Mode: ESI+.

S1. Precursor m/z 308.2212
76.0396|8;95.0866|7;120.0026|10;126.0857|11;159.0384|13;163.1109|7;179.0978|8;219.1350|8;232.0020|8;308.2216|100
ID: Ion formula probably C18H30NO3+.

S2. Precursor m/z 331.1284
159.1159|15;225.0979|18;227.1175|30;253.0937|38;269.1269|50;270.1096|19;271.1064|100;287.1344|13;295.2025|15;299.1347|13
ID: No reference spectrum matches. Ranked ion formulas (unconfirmed): C17H19N2O5+, score 0.36. Losses from the precursor: C2H4O2 to 271.1064.

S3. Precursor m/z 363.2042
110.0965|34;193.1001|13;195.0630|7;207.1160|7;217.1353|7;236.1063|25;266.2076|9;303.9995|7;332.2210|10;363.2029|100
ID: [M+H]+ of C23H26N2O2; best candidate, uncertain: Solifenacin, O=C(OC1CN2CCC1CC2)N1CCc2ccccc2C1c1ccccc1. Class: Tetrahydroisoquinolines.
Possible structures for C23H26N2O2 [M+H]+ (probability): Solifenacin, O=C(OC1CN2CCC1CC2)N1CCc2ccccc2C1c1ccccc1 (62%) | something else (38%)
Peak assignments: 363.2029 precursor | 236.1063 C16H14NO+ | 207.1160 C16H15+ | 193.1001 C15H13+ | 110.0965 C7H12N+

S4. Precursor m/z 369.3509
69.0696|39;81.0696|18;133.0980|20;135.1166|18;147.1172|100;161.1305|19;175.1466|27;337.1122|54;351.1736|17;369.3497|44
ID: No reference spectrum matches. Formula: undetermined. Fragments with one fitting formula: 147.1172 C11H15+, 135.1166 C10H15+, 81.0696 C6H9+, 69.0696 C5H9+.

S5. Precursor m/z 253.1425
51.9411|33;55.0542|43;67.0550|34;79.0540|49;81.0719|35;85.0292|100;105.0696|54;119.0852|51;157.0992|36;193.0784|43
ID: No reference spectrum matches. Formula: undetermined. Fragments with one fitting formula: 119.0852 C9H11+, 105.0696 C8H9+, 85.0292 C4H5O2+, 79.0540 C6H7+, 67.0550 C5H7+, 55.0542 C4H7+.

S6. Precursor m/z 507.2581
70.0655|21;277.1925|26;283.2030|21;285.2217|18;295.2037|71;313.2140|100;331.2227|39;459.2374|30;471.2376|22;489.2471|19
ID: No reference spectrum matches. Ranked ion formulas (unconfirmed): C28H35N4O5+, score 0.13. Losses from the precursor: H2O to 489.2471, 2 H2O to 471.2376. Fragments with one fitting formula: 70.0655 C4H8N+. Possible markers: 70.0655 (proline immonium).

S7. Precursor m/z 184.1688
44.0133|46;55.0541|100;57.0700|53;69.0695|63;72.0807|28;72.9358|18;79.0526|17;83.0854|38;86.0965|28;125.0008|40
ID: Likely formula C11H21NO ([M+H]+, ion C11H22NO+).
Possible structures for C11H21NO [M+H]+ (probability): azacyclododecan-2-one, O=C1CCCCCCCCCCN1 (15%) | 4-octylazetidin-2-one, CCCCCCCCC1CC(=O)N1 (4%) | something else (81%)
Peak assignments: 86.0965 C5H12N+ | 83.0854 C6H11+ | 72.0807 C4H10N+ | 69.0695 C5H9+ | 57.0700 C4H9+ | 55.0541 C4H7+ | 44.0133 CH2NO+

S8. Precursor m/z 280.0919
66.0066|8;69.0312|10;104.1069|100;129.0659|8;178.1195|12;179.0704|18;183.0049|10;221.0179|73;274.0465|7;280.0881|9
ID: [M+Na]+ of C8H20NO6P; best candidate, uncertain: Glycero-3-phosphocholine, C[N+](C)(C)CCOP(=O)([O-])OCC(O)CO. Class: Glycerophospholipids.
Possible structures for C8H20NO6P [M+Na]+ (probability): Glycero-3-phosphocholine, C[N+](C)(C)CCOP(=O)([O-])OCC(O)CO (62%) | beta-glycerylphosphocholine, C[N+](C)(C)CCOP(=O)([O-])OC(CO)CO (11%) | something else (27%)
Peak assignments: 280.0881 precursor | 221.0179 C5H11NaO6P+ | 183.0049 C4H8O6P+ | 104.1069 C5H14NO+ | 69.0312 C2H6NaO+

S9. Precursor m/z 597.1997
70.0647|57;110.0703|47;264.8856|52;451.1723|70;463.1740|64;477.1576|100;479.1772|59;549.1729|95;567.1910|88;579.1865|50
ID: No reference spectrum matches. Formula: undetermined. Losses from the precursor: H2O to 579.1865, CH2O to 567.1910. Fragments with one fitting formula: 70.0647 C4H8N+. Possible markers: 70.0647 (proline immonium).

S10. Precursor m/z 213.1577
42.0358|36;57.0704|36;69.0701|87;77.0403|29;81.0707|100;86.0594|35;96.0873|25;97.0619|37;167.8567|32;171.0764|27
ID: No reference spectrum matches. Formula: undetermined. Fragments with one fitting formula: 86.0594 C4H8NO+, 57.0704 C4H9+.

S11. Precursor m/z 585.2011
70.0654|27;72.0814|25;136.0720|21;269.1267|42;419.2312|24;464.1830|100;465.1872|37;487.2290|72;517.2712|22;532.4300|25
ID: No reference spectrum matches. Formula: undetermined. Fragments with one fitting formula: 72.0814 C4H10N+, 70.0654 C4H8N+. Possible markers: 70.0654 (proline immonium).

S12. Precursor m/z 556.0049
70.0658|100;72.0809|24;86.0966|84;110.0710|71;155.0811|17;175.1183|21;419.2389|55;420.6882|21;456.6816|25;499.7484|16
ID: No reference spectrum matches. Formula: undetermined. Fragments with one fitting formula: 86.0966 C5H12N+, 72.0809 C4H10N+, 70.0658 C4H8N+. Possible markers: 86.0966 (leucine or isoleucine immonium), 70.0658 (proline immonium).

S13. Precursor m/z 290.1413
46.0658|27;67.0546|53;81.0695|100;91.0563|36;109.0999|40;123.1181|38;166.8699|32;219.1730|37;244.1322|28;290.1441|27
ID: Ion formula probably C13H24NO4S+. This scan alone may not settle the call.
Peak assignments: 290.1441 precursor | 109.0999 C8H13+ | 91.0563 C4H11S+ | 81.0695 C6H9+ | 67.0546 C5H7+ | 46.0658 C2H8N+

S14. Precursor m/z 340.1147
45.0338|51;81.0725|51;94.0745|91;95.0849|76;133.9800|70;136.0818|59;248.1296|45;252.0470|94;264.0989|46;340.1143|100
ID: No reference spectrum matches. Formula: undetermined. Fragments with one fitting formula: 45.0338 C2H5O+.

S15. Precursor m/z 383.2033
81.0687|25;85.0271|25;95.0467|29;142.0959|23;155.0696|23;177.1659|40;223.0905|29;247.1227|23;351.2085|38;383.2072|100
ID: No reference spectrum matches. Formula: undetermined.

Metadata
Sample origin: Homo sapiens
Instrument: 6545 Q-TOF LC/MS
Study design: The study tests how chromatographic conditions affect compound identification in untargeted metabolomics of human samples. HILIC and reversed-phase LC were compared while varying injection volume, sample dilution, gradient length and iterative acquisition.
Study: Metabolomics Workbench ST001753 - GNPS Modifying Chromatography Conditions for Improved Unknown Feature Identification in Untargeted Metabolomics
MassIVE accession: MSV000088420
